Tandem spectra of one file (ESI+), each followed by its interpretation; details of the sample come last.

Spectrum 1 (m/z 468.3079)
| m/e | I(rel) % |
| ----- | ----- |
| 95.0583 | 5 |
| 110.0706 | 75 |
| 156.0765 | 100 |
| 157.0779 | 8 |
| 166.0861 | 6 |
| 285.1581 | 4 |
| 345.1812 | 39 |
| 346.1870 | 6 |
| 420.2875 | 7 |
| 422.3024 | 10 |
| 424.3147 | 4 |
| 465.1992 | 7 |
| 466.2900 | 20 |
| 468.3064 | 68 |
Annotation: Tentative composition C24H42N3O6+. This scan alone may not settle the call. tR 234 s.

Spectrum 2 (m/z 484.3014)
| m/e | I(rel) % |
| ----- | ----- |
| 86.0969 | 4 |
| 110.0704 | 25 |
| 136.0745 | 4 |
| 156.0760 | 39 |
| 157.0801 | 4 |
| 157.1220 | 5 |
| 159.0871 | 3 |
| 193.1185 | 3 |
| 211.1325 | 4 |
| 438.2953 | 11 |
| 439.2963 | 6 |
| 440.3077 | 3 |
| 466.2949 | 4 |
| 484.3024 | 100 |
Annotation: Tentative composition C24H42N3O7+. tR 235 s.

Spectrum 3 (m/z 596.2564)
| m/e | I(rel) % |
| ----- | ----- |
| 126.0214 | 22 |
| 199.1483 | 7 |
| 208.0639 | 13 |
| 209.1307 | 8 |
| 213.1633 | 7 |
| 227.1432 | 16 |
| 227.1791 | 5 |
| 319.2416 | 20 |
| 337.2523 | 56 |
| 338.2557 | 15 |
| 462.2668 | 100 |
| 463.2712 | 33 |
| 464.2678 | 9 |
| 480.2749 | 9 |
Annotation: Fragments: 337.2523 C24H33O+, 319.2416 C24H31+, 126.0214 C2H8NO3S+. [M+H]+ of C26H45NO10S2; a weak lead is 3-Sulfocholyltaurine, CC(CCC(=O)NCCS(=O)(=O)O)C1CCC2C3C(O)CC4CC(OS(=O)(=O)O)CCC4(C)C3CC(O)C12C or something close to it. Class: Steroids and steroid derivatives. tR 237 s.
Possible structures for C26H45NO10S2 [M+H]+ (probability): 3-Sulfocholyltaurine, CC(CCC(=O)NCCS(=O)(=O)O)C1CCC2C3C(O)CC4CC(OS(=O)(=O)O)CCC4(C)C3CC(O)C12C (40%); CC(CCC(=O)NCCS(=O)(=O)O)C1CCC2C3C(OS(=O)(=O)O)CC4CC(O)CCC4(C)C3CC(O)C12C (13%); CC(CCC(=O)NCCS(=O)(=O)O)C1CCC2C3C(OS(=O)(=O)O)C(O)C4CC(O)CCC4(C)C3CCC12C (6%); other (41%)

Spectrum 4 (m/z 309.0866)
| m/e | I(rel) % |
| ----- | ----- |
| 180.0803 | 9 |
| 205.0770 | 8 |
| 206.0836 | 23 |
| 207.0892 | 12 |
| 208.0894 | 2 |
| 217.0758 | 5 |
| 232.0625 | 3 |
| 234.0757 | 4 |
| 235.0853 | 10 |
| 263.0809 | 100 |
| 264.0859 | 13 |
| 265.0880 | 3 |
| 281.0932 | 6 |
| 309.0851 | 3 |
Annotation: Likely Flazin, O=C(O)c1cc2c([nH]c3ccccc32)c(-c2ccc(CO)o2)n1 (C17H12N2O4, [M+H]+). Class: Harmala alkaloids. tR 244 s.
Possible structures for C17H12N2O4 [M+H]+ (probability): Flazin, O=C(O)c1cc2c([nH]c3ccccc32)c(-c2ccc(CO)o2)n1 (81%); other (19%)

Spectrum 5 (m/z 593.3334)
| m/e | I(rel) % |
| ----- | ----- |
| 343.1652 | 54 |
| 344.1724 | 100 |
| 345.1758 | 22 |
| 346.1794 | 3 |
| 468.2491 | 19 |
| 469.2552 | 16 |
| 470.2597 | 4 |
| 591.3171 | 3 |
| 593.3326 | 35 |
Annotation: Likely formula C33H44N4O6 ([M+H]+, ion C33H45N4O6+). Class: Tetrapyrroles and derivatives. tR 248 s.
Possible structures for C33H44N4O6 [M+H]+ (probability): CCC1=C(C)C(Cc2[nH]c(C=C3N=C(CC4NC(=O)C(C)C4CC)C(C)=C3CCC(=O)O)c(CCC(=O)O)c2C)NC1=O (in silico) (16%); other (84%)

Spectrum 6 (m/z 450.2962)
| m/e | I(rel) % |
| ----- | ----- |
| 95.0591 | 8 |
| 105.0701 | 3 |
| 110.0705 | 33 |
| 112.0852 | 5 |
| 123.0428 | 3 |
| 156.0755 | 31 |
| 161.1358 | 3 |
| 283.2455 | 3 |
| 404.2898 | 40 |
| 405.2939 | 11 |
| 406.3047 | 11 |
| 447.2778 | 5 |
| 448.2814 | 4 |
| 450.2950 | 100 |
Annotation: Likely formula C24H39N3O5 ([M+H]+, ion C24H40N3O5+). Class: Carboxylic acids and derivatives. tR 251 s.

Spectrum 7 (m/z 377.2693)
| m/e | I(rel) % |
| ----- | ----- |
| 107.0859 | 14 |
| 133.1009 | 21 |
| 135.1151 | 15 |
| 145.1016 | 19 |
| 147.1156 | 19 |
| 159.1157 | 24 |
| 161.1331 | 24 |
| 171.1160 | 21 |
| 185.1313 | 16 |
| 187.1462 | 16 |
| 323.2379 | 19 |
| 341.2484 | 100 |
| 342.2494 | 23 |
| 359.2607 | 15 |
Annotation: Composition C23H37O4+; not identified further. Another ion of the same compound would help confirm this. tR 258 s.

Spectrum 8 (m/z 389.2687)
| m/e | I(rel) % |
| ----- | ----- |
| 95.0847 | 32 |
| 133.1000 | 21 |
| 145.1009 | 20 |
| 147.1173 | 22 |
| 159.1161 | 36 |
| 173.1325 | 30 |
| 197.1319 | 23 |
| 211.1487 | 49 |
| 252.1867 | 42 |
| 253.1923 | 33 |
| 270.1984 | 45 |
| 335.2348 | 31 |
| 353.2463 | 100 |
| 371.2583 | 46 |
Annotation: Assigned ions: 371.2583 C24H35O3+, 353.2463 C24H33O2+. Likely formula C24H40O6 ([M+H-2H2O]+, ion C24H37O4+). Class: Steroids and steroid derivatives. tR 267 s.
Possible structures for C24H40O6 [M+H-2H2O]+ (probability): CC(CCC(=O)O)C1C(O)CC2C3C(O)C(O)C4CC(O)CCC4(C)C3CCC21C (in silico) (19%); other (81%)

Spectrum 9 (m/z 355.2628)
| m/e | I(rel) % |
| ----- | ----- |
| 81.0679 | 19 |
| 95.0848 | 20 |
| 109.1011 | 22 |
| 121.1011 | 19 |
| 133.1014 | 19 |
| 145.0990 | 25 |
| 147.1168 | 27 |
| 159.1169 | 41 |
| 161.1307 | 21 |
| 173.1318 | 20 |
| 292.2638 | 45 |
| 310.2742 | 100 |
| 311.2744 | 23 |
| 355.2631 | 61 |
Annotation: Composition C24H35O2+; not identified further. May be an in-source fragment. tR 298 s.

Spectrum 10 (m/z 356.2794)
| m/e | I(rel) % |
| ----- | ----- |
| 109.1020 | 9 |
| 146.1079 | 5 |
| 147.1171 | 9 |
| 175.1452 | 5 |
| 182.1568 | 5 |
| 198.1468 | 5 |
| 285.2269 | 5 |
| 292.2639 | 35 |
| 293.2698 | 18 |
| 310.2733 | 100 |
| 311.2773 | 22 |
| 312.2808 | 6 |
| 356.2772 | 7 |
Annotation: Likely formula C20H37NO4 ([M+H]+, ion C20H38NO4+). This scan alone may not settle the call. tR 302 s.
Possible structures for C20H37NO4 [M+H]+ (probability): NC(CCCCCCCCC=CCCCCCCCC(=O)O)C(=O)O (in silico) (13%); 18-(carboxymethylamino)octadec-9-enoic acid, O=C(O)CCCCCCCC=CCCCCCCCCNCC(=O)O (10%); other (77%)

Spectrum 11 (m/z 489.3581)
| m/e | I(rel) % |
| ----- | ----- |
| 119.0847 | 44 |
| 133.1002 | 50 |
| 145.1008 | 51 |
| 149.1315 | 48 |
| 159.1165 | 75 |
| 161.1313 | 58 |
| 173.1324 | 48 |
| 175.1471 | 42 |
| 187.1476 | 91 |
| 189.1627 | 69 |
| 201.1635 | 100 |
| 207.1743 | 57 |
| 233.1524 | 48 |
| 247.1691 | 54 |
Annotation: Fragments: 207.1743 C14H23O+, 201.1635 C15H21+, 189.1627 C14H21+, 187.1476 C14H19+, 161.1313 C12H17+, 159.1165 C12H15+. [M+H]+ of C30H48O5; probably euscaphic acid, CC1CCC2(C(=O)O)CCC3(C)C(=CCC4C5(C)CC(O)C(O)C(C)(C)C5CCC43C)C2C1(C)O or a near isomer. Class: Prenol lipids. tR 313 s.
Possible structures for C30H48O5 [M+H]+ (probability): euscaphic acid, CC1CCC2(C(=O)O)CCC3(C)C(=CCC4C5(C)CC(O)C(O)C(C)(C)C5CCC43C)C2C1(C)O (47%); arjunic acid, CC1(C)CCC2(C(=O)O)CCC3(C)C(=CCC4C5(C)CC(O)C(O)C(C)(C)C5CCC43C)C2C1O (7%); CC(C(=O)O)C1(O)CCC2C3=CCC4C5(C)CC(O)C(O)C(C)(C)C5CCC4(C)C3(C)CCC21C (4%); CC1(C)CCC2(C(=O)O)CCC3(C)C(=CCC4C5(C)CC(O)C(O)C(C)(C)C5CCC43C)C2(O)C1 (4%); other (38%)

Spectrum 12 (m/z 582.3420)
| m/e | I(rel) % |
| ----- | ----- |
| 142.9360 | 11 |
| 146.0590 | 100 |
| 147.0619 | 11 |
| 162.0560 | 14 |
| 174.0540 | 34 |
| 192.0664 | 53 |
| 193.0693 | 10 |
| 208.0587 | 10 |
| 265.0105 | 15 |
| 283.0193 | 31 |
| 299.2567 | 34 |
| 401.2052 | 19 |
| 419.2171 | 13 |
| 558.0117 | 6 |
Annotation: Main product ions: 299.2567 C18H35O3+, 208.0587 C10H10NO4+, 174.0540 C10H8NO2+, 146.0590 C9H8NO+. Tentative composition C34H48NO7+. tR 351 s.
Possible structures for C34H47NO7 [M+H]+ (probability): CC(CCC(=O)O)C1CCC2C3C(O)CC4CC(OC(=O)CC5C(=O)Nc6ccccc65)CCC4(C)C3CC(O)C12C (in silico) (15%); other (85%)

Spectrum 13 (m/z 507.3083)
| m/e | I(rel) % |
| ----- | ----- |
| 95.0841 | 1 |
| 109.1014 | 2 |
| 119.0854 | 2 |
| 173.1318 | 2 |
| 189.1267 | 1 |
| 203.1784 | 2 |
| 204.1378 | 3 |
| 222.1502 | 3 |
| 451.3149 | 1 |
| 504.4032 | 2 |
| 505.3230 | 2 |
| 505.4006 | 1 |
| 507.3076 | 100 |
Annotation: Tentative composition C30H44NaO5+. tR 353 s.

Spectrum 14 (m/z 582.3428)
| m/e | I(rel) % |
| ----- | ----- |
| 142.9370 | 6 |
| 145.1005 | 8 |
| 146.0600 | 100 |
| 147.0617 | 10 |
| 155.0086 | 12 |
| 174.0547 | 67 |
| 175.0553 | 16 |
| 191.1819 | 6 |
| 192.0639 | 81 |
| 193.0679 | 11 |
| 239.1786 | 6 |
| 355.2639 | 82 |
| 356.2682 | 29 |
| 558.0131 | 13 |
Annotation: Likely formula C34H47NO7 ([M+H]+, ion C34H48NO7+). Class: Steroids and steroid derivatives. This scan alone may not settle the call. tR 364 s.
Possible structures for C34H47NO7 [M+H]+ (probability): CC(CCC(=O)O)C1CCC2C3C(O)CC4CC(OC(=O)CC5C(=O)Nc6ccccc65)CCC4(C)C3CC(O)C12C (in silico) (15%); other (85%)

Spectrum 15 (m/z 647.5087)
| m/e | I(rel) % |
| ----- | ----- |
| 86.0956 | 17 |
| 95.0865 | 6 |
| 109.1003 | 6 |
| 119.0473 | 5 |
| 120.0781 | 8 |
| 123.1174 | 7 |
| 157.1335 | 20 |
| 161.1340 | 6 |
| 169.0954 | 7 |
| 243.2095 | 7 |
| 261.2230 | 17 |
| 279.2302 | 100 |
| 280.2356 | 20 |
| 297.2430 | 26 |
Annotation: Low-mass fragments fit 157.1335 C8H17N2O+, 109.1003 C8H13+, 86.0956 C5H12N+. Possible markers: 86.0956 (leucine or isoleucine immonium). tR 367 s.

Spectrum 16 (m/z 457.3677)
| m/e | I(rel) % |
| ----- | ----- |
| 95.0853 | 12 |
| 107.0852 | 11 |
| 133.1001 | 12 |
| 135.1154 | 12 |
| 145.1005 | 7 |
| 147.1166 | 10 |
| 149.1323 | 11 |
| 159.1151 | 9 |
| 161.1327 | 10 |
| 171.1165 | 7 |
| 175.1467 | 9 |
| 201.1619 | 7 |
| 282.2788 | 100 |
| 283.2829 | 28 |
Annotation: Likely formula C30H48O3 ([M+H]+, ion C30H49O3+). Much of the strong signal is not assigned to this ion. tR 375 s.

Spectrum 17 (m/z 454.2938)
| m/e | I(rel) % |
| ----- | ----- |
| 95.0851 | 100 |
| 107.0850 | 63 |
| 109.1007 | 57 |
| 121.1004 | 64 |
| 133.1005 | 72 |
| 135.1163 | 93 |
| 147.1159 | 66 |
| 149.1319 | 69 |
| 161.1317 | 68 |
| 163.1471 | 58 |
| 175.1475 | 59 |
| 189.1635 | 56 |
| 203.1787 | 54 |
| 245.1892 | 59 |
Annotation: Likely the lipid LPE 16:0 (C21H44NO7P, [M+H]+). This scan alone may not settle the call. tR 386 s.

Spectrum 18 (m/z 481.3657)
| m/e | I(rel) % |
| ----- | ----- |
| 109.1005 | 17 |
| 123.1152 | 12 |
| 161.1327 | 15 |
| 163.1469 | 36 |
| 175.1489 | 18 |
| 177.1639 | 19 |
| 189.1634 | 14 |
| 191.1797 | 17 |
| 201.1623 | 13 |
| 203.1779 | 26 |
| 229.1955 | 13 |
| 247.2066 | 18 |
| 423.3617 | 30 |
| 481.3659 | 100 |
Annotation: Likely formula C30H50O3 ([M+Na]+, ion C30H50NaO3+). tR 438 s.

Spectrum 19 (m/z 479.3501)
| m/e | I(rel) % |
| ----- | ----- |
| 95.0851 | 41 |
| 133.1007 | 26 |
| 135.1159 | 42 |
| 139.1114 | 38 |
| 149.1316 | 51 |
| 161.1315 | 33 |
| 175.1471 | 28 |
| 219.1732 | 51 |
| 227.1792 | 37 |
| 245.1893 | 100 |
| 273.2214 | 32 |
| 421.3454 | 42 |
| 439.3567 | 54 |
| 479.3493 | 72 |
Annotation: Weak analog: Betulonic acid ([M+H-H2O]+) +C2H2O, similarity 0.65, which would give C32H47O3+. Candidate ion formulas, none certain: C32H47O3+ (score 0.48, explains 100%). Low-mass fragments fit 161.1315 C12H17+, 149.1316 C11H17+, 139.1114 C9H15O+, 135.1159 C10H15+, 133.1007 C10H13+, 95.0851 C7H11+. tR 445 s.

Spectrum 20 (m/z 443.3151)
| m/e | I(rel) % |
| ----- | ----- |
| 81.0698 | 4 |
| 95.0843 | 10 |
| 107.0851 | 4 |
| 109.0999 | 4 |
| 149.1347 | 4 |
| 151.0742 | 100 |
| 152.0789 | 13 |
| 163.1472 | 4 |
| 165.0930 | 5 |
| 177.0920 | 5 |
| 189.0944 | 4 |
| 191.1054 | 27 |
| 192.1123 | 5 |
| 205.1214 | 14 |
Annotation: [M+H]+ of C28H42O4; a weak lead is CC(=CCCC1(C)CCc2c(C)c(O)cc(C)c2O1)CCC=C(C)CCCC(C)C(=O)O or something close to it. Class: Prenol lipids. tR 461 s.
Possible structures for C28H42O4 [M+H]+ (probability): CC(=CCCC1(C)CCc2c(C)c(O)cc(C)c2O1)CCC=C(C)CCCC(C)C(=O)O (8%); COc1cc(C)c2c(c1)CCC(C)(CCC=C(C)CCC=C(C)CCCC(C)C(=O)O)O2 (8%); CC(=CCCC1(C)CCc2cc(O)c(C)c(C)c2O1)CCC=C(C)CCCC(C)C(=O)O (in silico) (7%); COC(=O)C(C)CCCC(C)=CCCC(C)=CCCC1(C)CCc2cc(O)cc(C)c2O1 (4%); other (73%)

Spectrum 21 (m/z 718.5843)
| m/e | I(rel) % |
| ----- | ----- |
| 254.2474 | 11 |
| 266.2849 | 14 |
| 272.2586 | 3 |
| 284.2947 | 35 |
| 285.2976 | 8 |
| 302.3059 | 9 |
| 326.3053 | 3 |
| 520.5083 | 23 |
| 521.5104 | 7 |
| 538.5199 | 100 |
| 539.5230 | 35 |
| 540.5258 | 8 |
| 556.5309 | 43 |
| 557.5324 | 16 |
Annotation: Composition C40H80NO9+; not identified further. tR 563 s.

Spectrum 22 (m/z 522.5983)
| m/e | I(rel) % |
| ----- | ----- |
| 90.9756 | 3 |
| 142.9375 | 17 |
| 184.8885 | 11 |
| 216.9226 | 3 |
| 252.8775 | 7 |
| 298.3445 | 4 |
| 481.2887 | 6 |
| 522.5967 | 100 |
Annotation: Reads as inorganic or metal-containing ion. tR 564 s.

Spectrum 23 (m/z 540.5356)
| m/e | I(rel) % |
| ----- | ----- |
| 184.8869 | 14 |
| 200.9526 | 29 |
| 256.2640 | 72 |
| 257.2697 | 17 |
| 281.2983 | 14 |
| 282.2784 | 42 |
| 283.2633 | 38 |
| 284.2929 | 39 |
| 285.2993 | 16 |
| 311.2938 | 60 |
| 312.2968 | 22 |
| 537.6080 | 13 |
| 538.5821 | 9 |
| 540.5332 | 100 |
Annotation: Composition C34H70NO3+; not identified further. This scan alone may not settle the call. tR 568 s.

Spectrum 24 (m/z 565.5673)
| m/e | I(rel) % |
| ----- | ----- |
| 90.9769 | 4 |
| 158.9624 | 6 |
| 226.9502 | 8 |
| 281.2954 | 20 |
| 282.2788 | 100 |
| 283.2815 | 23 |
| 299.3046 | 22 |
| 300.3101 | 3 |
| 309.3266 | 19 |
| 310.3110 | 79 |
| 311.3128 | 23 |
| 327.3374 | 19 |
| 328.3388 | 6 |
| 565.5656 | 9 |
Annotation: Tentative composition C36H73N2O2+. The call may need more than this one scan. tR 574 s.

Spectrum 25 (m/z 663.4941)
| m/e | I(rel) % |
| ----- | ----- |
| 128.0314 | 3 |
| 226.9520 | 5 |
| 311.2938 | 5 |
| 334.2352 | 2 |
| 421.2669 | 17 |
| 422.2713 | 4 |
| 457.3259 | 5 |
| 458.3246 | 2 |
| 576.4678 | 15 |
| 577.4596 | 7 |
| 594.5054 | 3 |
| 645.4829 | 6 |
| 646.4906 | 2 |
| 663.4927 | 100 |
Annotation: [M+Na]+ of C36H68N2O7; a weak lead is Topostin D (D640), CCCCCCCCCCCCCC(CC(=O)NCC(=O)NC(CO)C(=O)O)OC(=O)CCCCCCCCCCCC(C)C or something close to it. Class: Carboxylic acids and derivatives. This scan alone may not settle the call. tR 593 s.
Possible structures for C36H68N2O7 [M+Na]+ (probability): CC(C)CCCCCCCCCCCC(=O)OC(CCCCCCCCCCC(C)C)CC(=O)NCC(=O)NC(CO)C(=O)O (30%); Topostin D (D640), CCCCCCCCCCCCCC(CC(=O)NCC(=O)NC(CO)C(=O)O)OC(=O)CCCCCCCCCCCC(C)C (10%); NAGlySer 15:0/16:0, CCCCCCCCCCCCCCC(=O)OC(CCCCCCCC)CCCCCCC(=O)NCC(=O)NC(CO)C(=O)O (4%); CC(C)CCCCCCCCCCCC(CC(=O)NCC(=O)NC(CO)C(=O)O)OC(=O)CCCCCCCCCCC(C)C (in silico) (3%); other (53%)

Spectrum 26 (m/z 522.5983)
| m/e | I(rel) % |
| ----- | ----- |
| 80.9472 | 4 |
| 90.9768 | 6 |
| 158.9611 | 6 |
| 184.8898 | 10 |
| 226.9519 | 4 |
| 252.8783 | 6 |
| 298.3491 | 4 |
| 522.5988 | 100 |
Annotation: Reads as inorganic or metal-containing ion. tR 600 s.

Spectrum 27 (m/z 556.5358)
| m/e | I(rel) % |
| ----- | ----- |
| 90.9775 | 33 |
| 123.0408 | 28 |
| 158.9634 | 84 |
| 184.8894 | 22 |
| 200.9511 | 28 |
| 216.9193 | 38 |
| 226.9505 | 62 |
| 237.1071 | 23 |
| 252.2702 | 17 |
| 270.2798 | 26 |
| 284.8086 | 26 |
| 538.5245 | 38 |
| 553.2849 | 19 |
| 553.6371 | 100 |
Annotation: Reads as inorganic or metal-containing ion. tR 601 s.

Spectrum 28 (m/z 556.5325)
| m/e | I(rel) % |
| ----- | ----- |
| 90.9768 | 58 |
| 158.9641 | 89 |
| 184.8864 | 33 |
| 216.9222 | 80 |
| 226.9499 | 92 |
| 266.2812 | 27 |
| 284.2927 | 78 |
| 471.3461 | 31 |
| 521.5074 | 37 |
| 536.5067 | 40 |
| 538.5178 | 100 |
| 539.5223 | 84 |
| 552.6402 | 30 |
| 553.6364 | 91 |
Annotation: Likely formula C34H69NO4 ([M+H]+, ion C34H70NO4+). Much of the strong signal is not assigned to this ion. tR 606 s.

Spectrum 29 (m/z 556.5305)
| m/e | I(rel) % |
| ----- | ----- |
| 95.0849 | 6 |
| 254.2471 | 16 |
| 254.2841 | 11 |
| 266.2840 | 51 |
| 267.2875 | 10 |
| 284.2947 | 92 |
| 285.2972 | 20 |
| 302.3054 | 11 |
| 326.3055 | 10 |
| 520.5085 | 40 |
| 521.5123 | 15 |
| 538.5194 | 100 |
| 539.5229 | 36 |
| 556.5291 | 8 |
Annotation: Fragments: 538.5194 C34H68NO3+, 520.5085 C34H66NO2+, 284.2947 C18H38NO+, 266.2840 C18H36N+. Likely the lipid Cer 34:0;O3 (C34H69NO4, [M+H]+). tR 609 s.

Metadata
Organism: Mus musculus
Mass spectrometer: maXis
Health: healthy
Material: feces
Treatment: Salmonella infection
Time: day 15
Sex: female
Extract: 50% methanol
Method: C18 reverse phase, positive ESI, Bruker maXis Impact
Data set: SEED - Mouse Fecal Samples
